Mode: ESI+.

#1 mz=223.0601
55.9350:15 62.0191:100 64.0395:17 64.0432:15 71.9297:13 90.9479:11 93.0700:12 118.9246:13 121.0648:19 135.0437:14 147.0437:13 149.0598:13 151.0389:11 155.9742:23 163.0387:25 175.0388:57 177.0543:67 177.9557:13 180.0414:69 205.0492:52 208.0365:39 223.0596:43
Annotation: Low-mass fragments fit 151.0389 C8H7O3+, 121.0648 C8H9O+, 93.0700 C7H9+. RT = 3.1 min

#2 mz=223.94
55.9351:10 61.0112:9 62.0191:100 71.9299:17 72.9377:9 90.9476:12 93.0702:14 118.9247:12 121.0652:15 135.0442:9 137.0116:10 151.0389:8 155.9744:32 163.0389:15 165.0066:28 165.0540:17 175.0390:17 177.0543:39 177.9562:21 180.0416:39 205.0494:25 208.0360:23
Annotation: Unknown. RT = 3.1 min

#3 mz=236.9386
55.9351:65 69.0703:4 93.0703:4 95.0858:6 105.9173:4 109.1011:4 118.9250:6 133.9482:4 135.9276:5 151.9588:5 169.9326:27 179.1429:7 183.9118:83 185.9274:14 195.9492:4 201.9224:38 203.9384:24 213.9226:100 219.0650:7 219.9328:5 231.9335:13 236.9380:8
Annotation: Reads as inorganic or metal-containing ion. RT = 3.1 min

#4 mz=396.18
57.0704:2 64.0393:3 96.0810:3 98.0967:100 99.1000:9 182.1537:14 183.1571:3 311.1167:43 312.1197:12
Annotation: Low-mass fragments fit 98.0967 C6H12N+. RT = 3.2 min

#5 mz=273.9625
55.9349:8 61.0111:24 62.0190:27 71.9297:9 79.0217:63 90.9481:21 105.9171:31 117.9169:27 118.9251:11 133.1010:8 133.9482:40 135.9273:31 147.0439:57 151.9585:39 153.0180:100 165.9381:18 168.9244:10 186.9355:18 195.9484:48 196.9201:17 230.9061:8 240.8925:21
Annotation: Reads as inorganic or metal-containing ion. RT = 3.2 min

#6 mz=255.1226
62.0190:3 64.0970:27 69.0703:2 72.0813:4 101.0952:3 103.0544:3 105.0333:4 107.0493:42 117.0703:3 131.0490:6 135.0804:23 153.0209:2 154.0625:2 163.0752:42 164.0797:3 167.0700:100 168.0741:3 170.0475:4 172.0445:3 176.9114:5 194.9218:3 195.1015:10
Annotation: Low-mass fragments fit 135.0804 C9H11O+, 107.0493 C7H7O+. RT = 3.2 min

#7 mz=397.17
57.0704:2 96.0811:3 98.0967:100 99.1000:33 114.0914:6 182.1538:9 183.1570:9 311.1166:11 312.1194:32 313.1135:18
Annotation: Low-mass fragments fit 114.0914 C6H12NO+, 98.0967 C6H12N+. RT = 3.2 min

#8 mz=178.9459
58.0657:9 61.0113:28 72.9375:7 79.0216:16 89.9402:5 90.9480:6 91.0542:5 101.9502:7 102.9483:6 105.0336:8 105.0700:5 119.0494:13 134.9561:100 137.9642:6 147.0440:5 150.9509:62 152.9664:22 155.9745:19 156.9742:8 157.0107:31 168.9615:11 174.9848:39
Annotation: Reads as inorganic or metal-containing ion. RT = 3.2 min

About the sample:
Sample origin: Euphorbiaceae
Acquired on: Q-Exactive Plus
Preparation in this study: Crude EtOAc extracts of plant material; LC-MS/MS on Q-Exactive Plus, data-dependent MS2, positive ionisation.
Method: Q-Exactive Plus, ddMS2, positive mode
Material: plant crude extract
Setting: New Caledonia
Extract: ethyl acetate
Project: New Caledonian Euphorbiaceae part2
Accession: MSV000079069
